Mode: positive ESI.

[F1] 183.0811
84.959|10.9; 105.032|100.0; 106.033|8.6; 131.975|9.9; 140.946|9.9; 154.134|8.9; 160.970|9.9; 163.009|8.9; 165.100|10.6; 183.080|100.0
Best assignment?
Likely formula C13H10O ([M+H]+, ion C13H11O+). It comes off at 3.8 min.

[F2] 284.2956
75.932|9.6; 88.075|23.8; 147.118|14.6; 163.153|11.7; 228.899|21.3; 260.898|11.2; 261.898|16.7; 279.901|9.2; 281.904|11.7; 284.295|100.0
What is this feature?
Likely formula C18H37NO ([M+H]+, ion C18H38NO+). It comes off at 6.9 min.

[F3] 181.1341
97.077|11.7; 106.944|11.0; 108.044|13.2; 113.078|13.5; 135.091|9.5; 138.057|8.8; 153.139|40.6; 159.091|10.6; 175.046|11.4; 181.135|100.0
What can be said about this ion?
Losses from the precursor: CO to 153.139, C2H6O to 135.091. Fragments with one fitting formula: 153.139 C9H17N2+, 135.091 C8H11N2+. It comes off at 4.6 min.

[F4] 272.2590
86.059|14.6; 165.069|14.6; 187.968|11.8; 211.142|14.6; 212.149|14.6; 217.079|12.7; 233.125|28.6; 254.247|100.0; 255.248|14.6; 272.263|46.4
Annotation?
Likely formula C16H33NO2 ([M+H]+, ion C16H34NO2+). It comes off at 3.5 min.

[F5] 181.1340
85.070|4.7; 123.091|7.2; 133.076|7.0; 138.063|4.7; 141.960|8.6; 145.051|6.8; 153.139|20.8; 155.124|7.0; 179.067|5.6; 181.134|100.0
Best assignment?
Tentative composition C10H17N2O+. It comes off at 4.2 min.

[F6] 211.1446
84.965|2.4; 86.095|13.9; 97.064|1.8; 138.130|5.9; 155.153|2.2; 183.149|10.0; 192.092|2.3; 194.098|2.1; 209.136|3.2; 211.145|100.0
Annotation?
Composition C11H19N2O2+; not identified further. It comes off at 4.4 min.

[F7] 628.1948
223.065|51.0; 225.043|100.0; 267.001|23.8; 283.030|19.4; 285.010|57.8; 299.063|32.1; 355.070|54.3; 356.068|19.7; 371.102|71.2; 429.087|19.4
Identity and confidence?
Reads as siloxane background ion. A better scan would help confirm this. (p = 0.93). It comes off at 7.3 min.

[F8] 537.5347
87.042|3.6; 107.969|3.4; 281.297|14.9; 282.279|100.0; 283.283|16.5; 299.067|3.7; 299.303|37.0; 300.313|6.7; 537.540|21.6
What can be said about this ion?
[M+H]+ of C34H68N2O2; a weak lead is N-[2-(hexadecanoylamino)ethyl]hexadecanamide, CCCCCCCCCCCCCCCC(=O)NCCNC(=O)CCCCCCCCCCCCCCC or something close to it. A better scan would help confirm this. (p = 0.63). It comes off at 7.5 min.
Peak formulas, by exact mass: 282.279 C18H36NO+; 299.303 C18H39N2O+
Ranked candidates for C34H68N2O2 [M+H]+: N-[2-(hexadecanoylamino)ethyl]hexadecanamide, CCCCCCCCCCCCCCCC(=O)NCCNC(=O)CCCCCCCCCCCCCCC 0.63; not listed 0.37

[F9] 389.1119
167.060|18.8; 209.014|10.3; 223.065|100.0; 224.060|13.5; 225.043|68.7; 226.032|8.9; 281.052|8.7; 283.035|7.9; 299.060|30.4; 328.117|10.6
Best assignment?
Tentative composition C20H16F3N2O3+. A better scan would help confirm this. (p = 0.84). It comes off at 5.1 min.
Peak formulas, by exact mass: 223.065 C14H8FN2+ (C6H8F2O3 lost); 226.032 C10H6F2NO3+ (C10H10FN lost); 283.035 C17H6F3O+ (C3H10N2O2 lost); 299.060 C16H9F2N2O2+ (C4H7FO lost); 328.117 C19H15F3N2+•

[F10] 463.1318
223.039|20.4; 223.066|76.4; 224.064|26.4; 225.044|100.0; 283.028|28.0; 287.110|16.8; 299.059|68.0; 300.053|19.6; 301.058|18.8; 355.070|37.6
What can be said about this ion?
Tentative composition C23H22F3N2O3S+. (p = 0.69). It comes off at 5.9 min.

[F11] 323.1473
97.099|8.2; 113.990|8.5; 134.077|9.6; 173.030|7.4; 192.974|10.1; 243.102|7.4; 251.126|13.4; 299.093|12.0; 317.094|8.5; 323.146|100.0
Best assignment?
Tentative composition C15H24NaO6+. Another ion of the same compound would help confirm this. It comes off at 3.7 min.

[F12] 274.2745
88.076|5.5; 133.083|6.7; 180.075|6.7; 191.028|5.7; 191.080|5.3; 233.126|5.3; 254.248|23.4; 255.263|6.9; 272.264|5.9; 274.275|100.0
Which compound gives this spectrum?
Tentative composition C16H36NO2+. It comes off at 3.5 min.

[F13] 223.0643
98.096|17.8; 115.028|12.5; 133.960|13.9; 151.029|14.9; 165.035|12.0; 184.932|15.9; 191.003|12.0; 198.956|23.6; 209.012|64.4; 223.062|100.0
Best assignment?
Reads as siloxane background ion. A better scan would help confirm this. (p = 0.93). It comes off at 3.3 min.

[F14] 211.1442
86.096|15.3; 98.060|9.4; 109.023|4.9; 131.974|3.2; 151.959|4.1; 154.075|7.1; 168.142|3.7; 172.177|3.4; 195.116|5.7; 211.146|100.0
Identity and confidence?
Fragments with one fitting formula: 86.096 C5H12N+. It comes off at 7.5 min.

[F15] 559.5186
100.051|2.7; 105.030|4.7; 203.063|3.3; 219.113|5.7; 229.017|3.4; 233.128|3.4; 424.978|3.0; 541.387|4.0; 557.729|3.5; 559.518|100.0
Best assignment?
Composition C34H68N2NaO2+; not identified further. Another ion of the same compound would help confirm this. It comes off at 7.5 min.

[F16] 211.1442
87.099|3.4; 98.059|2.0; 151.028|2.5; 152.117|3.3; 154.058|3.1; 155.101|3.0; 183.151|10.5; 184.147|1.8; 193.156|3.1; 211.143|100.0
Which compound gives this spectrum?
Likely formula C11H18N2O2 ([M+H]+, ion C11H19N2O2+). It comes off at 7.0 min.

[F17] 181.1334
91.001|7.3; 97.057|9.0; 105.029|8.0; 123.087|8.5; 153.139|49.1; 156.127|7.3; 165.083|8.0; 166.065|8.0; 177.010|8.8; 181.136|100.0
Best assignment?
Losses from the precursor: CO to 153.139. Fragments with one fitting formula: 153.139 C9H17N2+. It comes off at 3.8 min.

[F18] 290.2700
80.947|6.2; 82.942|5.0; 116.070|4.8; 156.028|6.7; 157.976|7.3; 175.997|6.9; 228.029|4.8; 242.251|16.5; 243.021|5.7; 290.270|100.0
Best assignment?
Tentative composition C16H36NO3+. A better scan would help confirm this. It comes off at 3.4 min.

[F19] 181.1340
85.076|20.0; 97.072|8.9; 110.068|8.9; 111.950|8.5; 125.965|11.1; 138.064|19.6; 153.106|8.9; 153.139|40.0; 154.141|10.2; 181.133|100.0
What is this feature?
Likely formula C10H16N2O ([M+H]+, ion C10H17N2O+). It comes off at 7.3 min.

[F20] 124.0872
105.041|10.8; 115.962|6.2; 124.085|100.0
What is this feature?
Composition C6H10N3+; not identified further. A better scan would help confirm this. It comes off at 8.0 min.

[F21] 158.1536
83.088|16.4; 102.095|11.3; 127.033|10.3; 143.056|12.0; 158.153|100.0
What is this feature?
Tentative composition C9H20NO+. It comes off at 3.3 min.

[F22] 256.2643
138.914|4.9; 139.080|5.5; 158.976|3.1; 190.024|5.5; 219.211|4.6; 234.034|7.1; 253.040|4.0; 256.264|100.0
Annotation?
Composition C16H34NO+; not identified further. A better scan would help confirm this. It comes off at 6.1 min.

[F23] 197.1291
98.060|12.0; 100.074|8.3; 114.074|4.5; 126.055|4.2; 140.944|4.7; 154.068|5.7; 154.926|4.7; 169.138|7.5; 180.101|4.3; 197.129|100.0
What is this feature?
Likely formula C10H16N2O2 ([M+H]+, ion C10H17N2O2+). It comes off at 7.1 min.

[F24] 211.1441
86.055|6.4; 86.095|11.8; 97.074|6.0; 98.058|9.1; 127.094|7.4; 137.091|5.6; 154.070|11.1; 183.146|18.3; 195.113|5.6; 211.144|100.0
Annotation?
Composition C11H19N2O2+; not identified further. It comes off at 6.3 min.

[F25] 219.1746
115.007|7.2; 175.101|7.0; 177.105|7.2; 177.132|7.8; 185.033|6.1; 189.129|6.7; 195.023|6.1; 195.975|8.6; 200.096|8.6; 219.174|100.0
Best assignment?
Tentative composition C15H23O+. A better scan would help confirm this. It comes off at 4.8 min.

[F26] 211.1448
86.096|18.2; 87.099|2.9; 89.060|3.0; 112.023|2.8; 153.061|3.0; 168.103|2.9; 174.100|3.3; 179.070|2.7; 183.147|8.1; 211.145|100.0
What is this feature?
Likely formula C11H18N2O2 ([M+H]+, ion C11H19N2O2+). It comes off at 5.3 min.

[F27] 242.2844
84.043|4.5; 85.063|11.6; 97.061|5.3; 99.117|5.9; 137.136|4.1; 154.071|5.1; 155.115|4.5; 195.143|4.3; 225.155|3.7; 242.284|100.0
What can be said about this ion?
Composition C16H36N+; not identified further. It comes off at 4.5 min.

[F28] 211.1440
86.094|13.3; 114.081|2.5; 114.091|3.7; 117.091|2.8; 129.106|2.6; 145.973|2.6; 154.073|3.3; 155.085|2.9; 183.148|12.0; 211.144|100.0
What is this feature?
Likely formula C11H18N2O2 ([M+H]+, ion C11H19N2O2+). It comes off at 8.0 min.

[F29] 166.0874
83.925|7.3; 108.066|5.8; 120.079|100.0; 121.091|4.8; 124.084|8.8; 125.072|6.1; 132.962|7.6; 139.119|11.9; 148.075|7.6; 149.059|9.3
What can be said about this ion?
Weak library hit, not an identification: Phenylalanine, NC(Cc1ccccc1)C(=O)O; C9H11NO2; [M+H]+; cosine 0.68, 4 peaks. Tentative formulas, best first: C9H12NO2+ (score 0.89, explains 39%). If right, neutral C9H11NO2, [M+H]+. Assuming C9H12NO2+: fragment formulas: 149.059 C9H9O2+, 148.075 C9H10NO+, 120.079 C8H10N+. It comes off at 7.6 min.

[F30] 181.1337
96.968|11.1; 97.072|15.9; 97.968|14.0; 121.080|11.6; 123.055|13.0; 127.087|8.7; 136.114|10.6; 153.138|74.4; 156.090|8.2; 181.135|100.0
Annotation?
Tentative formulas, best first: C10H17N2O+ (score 0.29, explains 39%). Losses from the precursor: CO to 153.138. Fragments with one fitting formula: 153.138 C9H17N2+, 127.087 C6H11N2O+. It comes off at 5.1 min.

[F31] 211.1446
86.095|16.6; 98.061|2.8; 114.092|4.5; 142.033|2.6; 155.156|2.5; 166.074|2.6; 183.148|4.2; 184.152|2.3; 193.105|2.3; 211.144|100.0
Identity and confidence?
[M+H]+ of C11H18N2O2; a weak lead is Cyclo(proline-leucine), CC(C)CC1NC(=O)C2CCCN2C1=O or something close to it. It comes off at 4.8 min.

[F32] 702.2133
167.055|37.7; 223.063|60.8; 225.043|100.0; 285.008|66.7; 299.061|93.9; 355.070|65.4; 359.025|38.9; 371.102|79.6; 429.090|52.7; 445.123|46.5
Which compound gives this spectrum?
Reads as siloxane background ion. (p = 0.95). It comes off at 7.9 min.

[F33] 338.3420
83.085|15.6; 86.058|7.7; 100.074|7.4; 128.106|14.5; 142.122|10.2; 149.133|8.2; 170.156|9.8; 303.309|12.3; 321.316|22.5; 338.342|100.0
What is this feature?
A weak lead: FA 22:1 amide, C22H43NO, [M+H]+. It comes off at 7.8 min.

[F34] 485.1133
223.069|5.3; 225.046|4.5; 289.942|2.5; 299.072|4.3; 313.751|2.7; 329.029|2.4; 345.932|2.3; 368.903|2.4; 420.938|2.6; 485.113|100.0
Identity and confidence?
Tentative composition C23H21F3N2NaO3S+. Another ion of the same compound would help confirm this. (p = 0.63). It comes off at 5.9 min.

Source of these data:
Organism listed for the study: Homo sapiens
Acquired on: maXis
Study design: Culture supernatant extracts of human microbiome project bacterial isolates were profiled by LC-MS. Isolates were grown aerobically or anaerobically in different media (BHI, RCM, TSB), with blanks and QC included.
Extract: SPE, 100% methanol elution
Method: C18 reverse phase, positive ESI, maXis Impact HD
Material: culture supernatant
Setting: anaerobic
Strain: Oribacterium sinus F0268
Medium: reinforced clostridial medium
Study: HMP cultures full set
